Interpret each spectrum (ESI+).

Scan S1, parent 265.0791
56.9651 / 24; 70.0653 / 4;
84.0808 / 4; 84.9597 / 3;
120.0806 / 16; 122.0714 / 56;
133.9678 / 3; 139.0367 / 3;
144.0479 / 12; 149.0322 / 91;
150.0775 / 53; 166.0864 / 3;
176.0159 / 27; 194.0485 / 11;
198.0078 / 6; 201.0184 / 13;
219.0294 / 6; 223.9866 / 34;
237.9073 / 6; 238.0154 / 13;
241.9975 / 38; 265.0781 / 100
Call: The ion is C10H14N2NaO5+. This scan alone may not settle the call. tR 0.5 min.

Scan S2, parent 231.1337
84.0808 / 57 C5H10N+ loss of C5H9NO4; 126.0913 / 100 C7H12NO+ loss of C3H7NO3;
127.0945 / 3; 129.1022 / 11 C6H13N2O+ loss of C4H6O3;
130.0861 / 4; 171.1127 / 13 C8H15N2O2+ loss of C2H4O2;
189.1233 / 10 C8H17N2O3+ loss of C2H2O; 208.9567 / 3;
213.1229 / 4 C10H17N2O3+ loss of H2O
Call: [M+H]+ of C10H18N2O4, probably N,N'-Diacetyl-lysine, CC(=O)NCCCCC(NC(C)=O)C(=O)O. Likely class: Carboxylic acids and derivatives. tR 0.5 min.
Candidates for C10H18N2O4 [M+H]+, with the chance of each: N,N'-Diacetyl-lysine, CC(=O)NCCCCC(NC(C)=O)C(=O)O 77% | not listed 23%

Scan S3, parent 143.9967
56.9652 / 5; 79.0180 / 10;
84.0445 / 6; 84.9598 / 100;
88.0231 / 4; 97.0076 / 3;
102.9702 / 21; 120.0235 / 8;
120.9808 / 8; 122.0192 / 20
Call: Likely inorganic or metal-containing ion. This scan alone may not settle the call. tR 0.5 min.

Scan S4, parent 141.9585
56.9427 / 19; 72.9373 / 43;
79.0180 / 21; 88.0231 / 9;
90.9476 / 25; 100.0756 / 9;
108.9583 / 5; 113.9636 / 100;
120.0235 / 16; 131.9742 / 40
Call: Likely inorganic or metal-containing ion. tR 0.5 min.

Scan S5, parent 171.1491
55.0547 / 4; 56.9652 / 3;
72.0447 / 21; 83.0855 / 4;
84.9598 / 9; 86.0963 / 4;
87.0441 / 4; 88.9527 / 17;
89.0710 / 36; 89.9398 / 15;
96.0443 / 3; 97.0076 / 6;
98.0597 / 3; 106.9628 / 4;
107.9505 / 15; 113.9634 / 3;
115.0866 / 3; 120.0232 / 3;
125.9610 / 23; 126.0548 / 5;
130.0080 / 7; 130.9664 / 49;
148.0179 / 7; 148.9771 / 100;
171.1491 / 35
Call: Ion formula probably C9H19N2O+. Much of the strong signal is not assigned to this ion. tR 0.5 min.

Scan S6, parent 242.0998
67.0674 / 1; 70.0655 / 1 C4H8N+ loss of C5H9NaO5;
72.0808 / 1 C4H10N+ loss of C5H7NaO5; 83.0605 / 2;
84.0443 / 2 C4H6NO+ loss of C5H11NaO4; 86.0964 / 2 C5H12N+ loss of C4H5NaO5;
95.0852 / 1 C7H11+ loss of C2H6NNaO5; 99.0442 / 1 C5H7O2+ loss of C4H10NNaO3;
101.1077 / 1; 107.0487 / 1 C7H7O+ loss of C2H10NNaO4;
112.0369 / 11 C3H7NNaO2+ loss of C6H10O3; 116.0707 / 1 C5H10NO2+ loss of C4H7NaO3;
117.0541 / 1 C5H9O3+ loss of C4H8NNaO2; 127.0496 / 6;
149.1774 / 1; 153.0522 / 8 C6H10NaO3+ loss of C3H7NO2;
159.9698 / 1; 171.0621 / 1 C6H12NaO4+ loss of C3H5NO;
197.1283 / 1; 223.9865 / 1;
224.0888 / 10 C9H15NNaO4+ loss of H2O; 242.0998 / 100 C9H17NNaO5+ (precursor)
Call: [M+Na]+ of C9H17NO5, probably pantothenic acid, CC(C)(CO)C(O)C(=O)NCCC(=O)O. tR 0.5 min.
Candidates for C9H17NO5 [M+Na]+, with the chance of each: pantothenic acid, CC(C)(CO)C(O)C(=O)NCCC(=O)O 80% | not listed 20%

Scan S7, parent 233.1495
56.0500 / 8 C3H6N+ loss of C7H15NO4; 58.0655 / 3;
74.0603 / 100 C3H8NO+ loss of C7H13NO3; 84.0445 / 3;
84.9599 / 8; 86.0965 / 25 C5H12N+ loss of C5H9NO4;
101.0708 / 6 C4H9N2O+ loss of C6H12O3; 132.0111 / 4;
132.1019 / 33 C6H14NO2+ loss of C4H7NO2; 142.1223 / 5 C8H16NO+ loss of C2H5NO3;
176.9379 / 4; 187.1439 / 28 C9H19N2O2+ loss of CH2O2;
210.9515 / 6; 215.1395 / 6 C10H19N2O3+ loss of H2O;
233.1499 / 15 C10H21N2O4+ (precursor)
Call: Likely formula C10H20N2O4 ([M+H]+, ion C10H21N2O4+). Likely class: Carboxylic acids and derivatives. tR 0.5 min.
Candidates for C10H20N2O4 [M+H]+, with the chance of each: Threonylleucine, CC(C)CC(NC(=O)C(N)C(C)O)C(=O)O 30% | Thr-Ile, CCC(C)C(NC(=O)C(N)C(C)O)C(=O)O 10% | not listed 60%

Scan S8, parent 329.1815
70.0654 / 17 C4H8N+; 72.0811 / 40 C4H10N+;
87.0553 / 5 C3H7N2O+; 116.0706 / 38 C5H10NO2+;
127.0867 / 15 C6H11N2O+; 141.1024 / 16 C7H13N2O+ loss of C7H12N2O4;
169.0971 / 18 C8H13N2O2+ loss of C6H12N2O3; 186.1237 / 100 C8H16N3O2+ loss of C6H9NO3;
187.1277 / 4; 214.1186 / 25 C9H16N3O3+ loss of C5H9NO2
Call: Tentatively Asn-Val-Pro, CC(C)C(NC(=O)C(N)CC(N)=O)C(=O)N1CCCC1C(=O)O or a related isomer (C14H24N4O5, [M+H]+). Likely class: Carboxylic acids and derivatives. tR 0.6 min.
Candidates for C14H24N4O5 [M+H]+, with the chance of each: Asn-Val-Pro, CC(C)C(NC(=O)C(N)CC(N)=O)C(=O)N1CCCC1C(=O)O 62% | not listed 38%

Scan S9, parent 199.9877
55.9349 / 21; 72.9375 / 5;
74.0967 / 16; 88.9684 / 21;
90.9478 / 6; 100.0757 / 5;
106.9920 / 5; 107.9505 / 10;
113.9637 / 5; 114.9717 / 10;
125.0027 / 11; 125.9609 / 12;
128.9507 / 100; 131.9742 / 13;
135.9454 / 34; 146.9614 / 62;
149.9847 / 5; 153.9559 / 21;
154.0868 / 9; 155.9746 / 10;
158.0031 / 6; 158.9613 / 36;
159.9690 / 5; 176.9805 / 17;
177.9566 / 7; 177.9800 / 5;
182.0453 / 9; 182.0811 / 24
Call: Likely inorganic or metal-containing ion. tR 0.6 min.

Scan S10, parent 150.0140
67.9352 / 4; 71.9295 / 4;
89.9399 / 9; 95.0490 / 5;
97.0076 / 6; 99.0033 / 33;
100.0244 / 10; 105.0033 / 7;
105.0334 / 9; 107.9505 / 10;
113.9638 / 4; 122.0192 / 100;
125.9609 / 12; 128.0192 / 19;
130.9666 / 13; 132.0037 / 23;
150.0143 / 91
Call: Losses from the precursor: H2O to 132.0037, CO to 122.0192. No formula scored well. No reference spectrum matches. tR 0.6 min.

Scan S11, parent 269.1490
54.0270 / 3; 55.0184 / 2 C3H3O+;
55.0546 / 4 C4H7+; 56.9654 / 4;
60.0929 / 2; 62.9536 / 2;
69.0449 / 15 C3H5N2+; 84.0808 / 5 C5H10N+ loss of C8H11NO4;
101.0599 / 4 C5H9O2+ loss of C8H12N2O2; 169.0970 / 21 C8H13N2O2+ loss of C5H8O2;
212.1121 / 4; 223.9857 / 5;
241.9972 / 6; 269.1491 / 100 C13H21N2O4+ (precursor)
Call: Ion formula probably C13H21N2O4+. This scan alone may not settle the call. tR 0.6 min.

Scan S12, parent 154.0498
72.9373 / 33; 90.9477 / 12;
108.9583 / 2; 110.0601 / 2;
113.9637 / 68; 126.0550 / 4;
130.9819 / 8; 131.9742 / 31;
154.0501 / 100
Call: Likely inorganic or metal-containing ion. tR 0.6 min.

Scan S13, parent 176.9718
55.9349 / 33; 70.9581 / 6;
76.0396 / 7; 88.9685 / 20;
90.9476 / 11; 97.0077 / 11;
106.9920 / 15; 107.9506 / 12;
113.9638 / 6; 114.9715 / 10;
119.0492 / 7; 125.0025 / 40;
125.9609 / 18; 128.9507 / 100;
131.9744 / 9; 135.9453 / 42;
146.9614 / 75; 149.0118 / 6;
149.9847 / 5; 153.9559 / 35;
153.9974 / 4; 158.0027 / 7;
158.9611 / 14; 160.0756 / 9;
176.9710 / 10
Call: Likely inorganic or metal-containing ion. tR 0.6 min.

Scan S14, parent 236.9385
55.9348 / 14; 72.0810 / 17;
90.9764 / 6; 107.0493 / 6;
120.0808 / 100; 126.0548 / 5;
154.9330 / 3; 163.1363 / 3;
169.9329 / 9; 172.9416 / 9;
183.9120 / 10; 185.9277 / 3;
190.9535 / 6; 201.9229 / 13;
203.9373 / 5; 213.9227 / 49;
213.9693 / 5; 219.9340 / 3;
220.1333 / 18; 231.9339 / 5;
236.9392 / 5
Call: Likely inorganic or metal-containing ion. tR 0.6 min.

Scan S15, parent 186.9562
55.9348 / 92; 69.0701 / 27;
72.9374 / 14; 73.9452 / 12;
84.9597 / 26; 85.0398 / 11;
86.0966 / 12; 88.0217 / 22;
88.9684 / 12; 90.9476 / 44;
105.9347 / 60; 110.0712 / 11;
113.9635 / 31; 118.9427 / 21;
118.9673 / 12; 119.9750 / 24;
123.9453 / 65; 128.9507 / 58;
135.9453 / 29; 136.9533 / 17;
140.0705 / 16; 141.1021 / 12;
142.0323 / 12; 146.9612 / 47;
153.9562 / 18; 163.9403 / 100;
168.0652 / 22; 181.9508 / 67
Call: Likely inorganic or metal-containing ion. tR 0.7 min.

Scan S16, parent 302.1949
62.0605 / 5 C2H8NO+; 72.0810 / 9 C4H10N+;
81.0700 / 9 C6H9+; 86.0965 / 12 C5H12N+;
102.0913 / 100 C5H12NO+; 123.1169 / 27 C9H15+ loss of C6H13NO5;
128.1069 / 5 C7H14NO+ loss of C8H14O4; 185.1647 / 5;
302.1958 / 64 C15H28NO5+ (precursor)
Call: [M+H]+ of C15H27NO5; best candidate, uncertain: CC1(C)CC(OC(=O)CCC(=O)O)CC(C)(C)N1CCO. tR 0.7 min.
Candidates for C15H27NO5 [M+H]+, with the chance of each: CC1(C)CC(OC(=O)CCC(=O)O)CC(C)(C)N1CCO 63% | CC1(C)CC(O)CC(C)(C)N1CCOC(=O)CCC(=O)O 5% | CCON1C(C)(C)CC(OC(=O)CCC(=O)O)CC1(C)C 4% | CC(O)N1C(C)(C)CC(OC(=O)CCC(=O)O)CC1(C)C 3% | not listed 25%

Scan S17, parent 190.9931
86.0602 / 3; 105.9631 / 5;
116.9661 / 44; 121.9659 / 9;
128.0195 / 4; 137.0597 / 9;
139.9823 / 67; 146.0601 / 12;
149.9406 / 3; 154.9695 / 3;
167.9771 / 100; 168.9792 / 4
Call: Likely inorganic or metal-containing ion. tR 0.7 min.

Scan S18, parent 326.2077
70.0654 / 85 C4H8N+; 74.9425 / 5;
86.0964 / 8 C5H12N+; 116.0708 / 13 C5H10NO2+;
183.1498 / 14 C10H19N2O+ loss of C6H9NO3; 211.1436 / 15 C11H19N2O2+ loss of C5H9NO2;
213.1229 / 100 C10H17N2O3+ loss of C6H11NO; 270.7780 / 7;
309.2485 / 6
Call: Tentatively Ile-Pro-Pro, CCC(C)C(N)C(=O)N1CCCC1C(=O)N1CCCC1C(=O)O or a related isomer (C16H27N3O4, [M+H]+). Likely class: Polypeptides. tR 0.7 min.
Candidates for C16H27N3O4 [M+H]+, with the chance of each: Ile-Pro-Pro, CCC(C)C(N)C(=O)N1CCCC1C(=O)N1CCCC1C(=O)O 56% | Leu-Pro-Pro, CC(C)CC(N)C(=O)N1CCCC1C(=O)N1CCCC1C(=O)O 13% | not listed 31%

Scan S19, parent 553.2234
96.0441 / 7 C5H6NO+; 101.8648 / 6;
109.0286 / 29 C6H5O2+; 126.0550 / 69 C6H8NO2+;
138.0547 / 100 C7H8NO2+; 140.0678 / 11;
143.9186 / 8; 144.0659 / 10 C6H10NO3+;
150.0547 / 11 C8H8NO2+; 168.0655 / 73 C8H10NO3+;
184.9391 / 8; 186.0764 / 16 C8H12NO4+;
186.9014 / 7; 204.0866 / 10 C8H14NO5+;
210.0754 / 13 C10H12NO4+; 246.0969 / 30 C10H16NO6+;
315.1263 / 8; 345.2112 / 8;
381.9748 / 8
Call: Likely formula C22H36N2O14 ([M+H]+, ion C22H37N2O14+). Likely class: Organooxygen compounds. tR 0.7 min.

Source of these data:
Organism or sample type: Mus musculus
Instrument: Q Exactive
Preparation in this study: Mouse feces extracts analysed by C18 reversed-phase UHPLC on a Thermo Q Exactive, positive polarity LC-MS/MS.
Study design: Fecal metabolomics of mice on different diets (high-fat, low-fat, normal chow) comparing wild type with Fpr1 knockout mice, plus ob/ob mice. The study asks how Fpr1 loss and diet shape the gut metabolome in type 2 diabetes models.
Sample: material: feces; genotype: wild type; medium: low-fat diet
Dataset: SEED - Fpr1
Tags: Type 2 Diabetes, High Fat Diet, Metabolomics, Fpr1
